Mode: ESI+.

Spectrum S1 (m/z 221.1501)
pico m/z 137.0959, int. 10000 [C9H13O+]
pico m/z 221.1521, int. 9722 [precursor]
pico m/z 123.0783, int. 5039 [C6H12NaO+]
pico m/z 79.0521, int. 3403
pico m/z 95.0841, int. 3394
pico m/z 109.0985, int. 3074
pico m/z 71.0821, int. 2974
pico m/z 175.1514, int. 2671
pico m/z 96.0830, int. 2605
pico m/z 95.0464, int. 2180 [C4H8NaO+]
pico m/z 91.0498, int. 1796
pico m/z 194.0776, int. 1738
pico m/z 149.1283, int. 1733
pico m/z 206.0295, int. 1729
What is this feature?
Ion formula probably C12H22NaO2+. Elutes at 2.1 min.

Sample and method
Organism or sample type: Antarctic bacteria
Acquired on: Agilent QTOF
Study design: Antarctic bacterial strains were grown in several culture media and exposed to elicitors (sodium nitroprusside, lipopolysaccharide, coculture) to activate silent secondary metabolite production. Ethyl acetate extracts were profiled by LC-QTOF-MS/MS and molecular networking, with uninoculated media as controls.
Treatment: sodium nitroprusside (SNP)
Title: Genomic and metabolomic analysis of Antarctic bacteria revealed culture and elicitation conditions for the production of antimicrobial compounds
